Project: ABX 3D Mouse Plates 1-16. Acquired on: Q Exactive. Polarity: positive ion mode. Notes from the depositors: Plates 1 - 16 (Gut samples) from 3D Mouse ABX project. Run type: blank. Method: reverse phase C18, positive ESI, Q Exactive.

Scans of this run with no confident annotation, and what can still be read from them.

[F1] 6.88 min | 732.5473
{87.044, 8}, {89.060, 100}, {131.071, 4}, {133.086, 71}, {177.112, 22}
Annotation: [M+NH4]+ of C36H74O13; a weak lead is CCCCCCCCCCCCOCCOCCOCCOCCOCCOCCOCCOCCOCCOCCOCCOCCO or something close to it. Likely class: Organooxygen compounds. Confidence 0.59.
Possible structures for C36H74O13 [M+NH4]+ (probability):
  0.59 CCCCCCCCCCCCOCCOCCOCCOCCOCCOCCOCCOCCOCCOCCOCCOCCO
  0.03 CCCCCCCCCCCCC(O)COCCOCCOCCOCCOCCOCCOCCOCCOCCOCCOCCO
  0.38 not listed
Peak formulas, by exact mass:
  87.044 = C4H7O2+
  89.060 = C4H9O2+
  133.086 = C6H13O3+
  177.112 = C8H17O4+

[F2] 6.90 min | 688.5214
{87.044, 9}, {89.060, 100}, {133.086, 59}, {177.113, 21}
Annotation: Likely formula C34H70O12 ([M+NH4]+, ion C34H74NO12+). Likely class: Organooxygen compounds. Confidence 0.87.
Possible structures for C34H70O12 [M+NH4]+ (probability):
  0.36 CCCCCCCCCCCCOCCOCCOCCOCCOCCOCCOCCOCCOCCOCCOCCO
  0.04 CCCCCCCCCCC(C)OCCOCCOCCOCCOCCOCCOCCOCCOCCOCCOCCO (in silico)
  0.60 not listed
Peak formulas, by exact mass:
  87.044 = C4H7O2+
  89.060 = C4H9O2+
  133.086 = C6H13O3+
  177.113 = C8H17O4+

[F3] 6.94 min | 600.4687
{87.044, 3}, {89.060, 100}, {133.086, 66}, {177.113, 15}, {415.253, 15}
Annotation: [M+NH4]+ of C30H62O10; probably Polidocanol, CCCCCCCCCCCCOCCOCCOCCOCCOCCOCCOCCOCCOCCO or a near isomer. Likely class: Organooxygen compounds. Confidence 0.86.
Possible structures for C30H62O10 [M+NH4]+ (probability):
  0.86 Polidocanol, CCCCCCCCCCCCOCCOCCOCCOCCOCCOCCOCCOCCOCCO
  0.14 not listed
Peak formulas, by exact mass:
  89.060 = C4H9O2+
  133.086 = C6H13O3+
  177.113 = C8H17O4+
  415.253 = C18H39O10+

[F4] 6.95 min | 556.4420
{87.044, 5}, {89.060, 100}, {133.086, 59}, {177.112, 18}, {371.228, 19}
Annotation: [M+NH4]+ of C28H58O9; probably Octaethylene glycol monododecyl ether, CCCCCCCCCCCCOCCOCCOCCOCCOCCOCCOCCOCCO or a near isomer. Likely class: Organooxygen compounds. Confidence 0.75.
Possible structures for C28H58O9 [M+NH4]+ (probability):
  0.75 Octaethylene glycol monododecyl ether, CCCCCCCCCCCCOCCOCCOCCOCCOCCOCCOCCOCCO
  0.25 not listed
Peak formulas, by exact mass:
  87.044 = C4H7O2+
  89.060 = C4H9O2+
  133.086 = C6H13O3+
  177.112 = C8H17O4+
  371.228 = C16H35O9+

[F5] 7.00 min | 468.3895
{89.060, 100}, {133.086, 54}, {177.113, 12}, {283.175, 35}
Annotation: Likely formula C24H50O7 ([M+NH4]+, ion C24H54NO7+). Likely class: Organooxygen compounds. Confidence 0.90.
Possible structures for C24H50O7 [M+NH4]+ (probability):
  0.15 Hexaethylene glycol monododecyl ether, CCCCCCCCCCCCOCCOCCOCCOCCOCCOCCO
  0.05 CCCCCCCCCCC(C)OCCOCCOCCOCCOCCOCCO (in silico)
  0.04 CCCCCCCC(CCCC)OCCOCCOCCOCCOCCOCCO
  0.76 not listed
Peak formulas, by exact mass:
  283.175 = C12H27O7+

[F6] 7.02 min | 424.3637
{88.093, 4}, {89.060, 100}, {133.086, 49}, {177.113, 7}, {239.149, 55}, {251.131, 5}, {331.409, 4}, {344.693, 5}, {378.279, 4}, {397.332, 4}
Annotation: [M+NH4]+ of C22H46O6; probably Laureth-5, CCCCCCCCCCCCOCCOCCOCCOCCOCCO or a near isomer. Likely class: Organooxygen compounds. Confidence 0.76.
Possible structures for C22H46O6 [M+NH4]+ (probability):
  0.48 Laureth-5, CCCCCCCCCCCCOCCOCCOCCOCCOCCO
  0.17 CCCCCCCCCCC(C)OCCOCCOCCOCCOCCO
  0.09 CCCCCCCCCC(CC)OCCOCCOCCOCCOCCO
  0.04 CCCCCCCC(CCCC)OCCOCCOCCOCCOCCO
  0.22 not listed
Peak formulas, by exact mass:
  239.149 = C10H23O6+

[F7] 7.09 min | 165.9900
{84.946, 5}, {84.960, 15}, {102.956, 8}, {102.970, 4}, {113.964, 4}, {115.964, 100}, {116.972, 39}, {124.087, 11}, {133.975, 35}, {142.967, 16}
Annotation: Likely inorganic or metal-containing ion. Confidence 0.80.

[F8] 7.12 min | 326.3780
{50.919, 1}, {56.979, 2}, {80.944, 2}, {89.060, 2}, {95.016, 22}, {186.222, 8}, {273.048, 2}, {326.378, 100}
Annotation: Tentative composition C22H48N+.
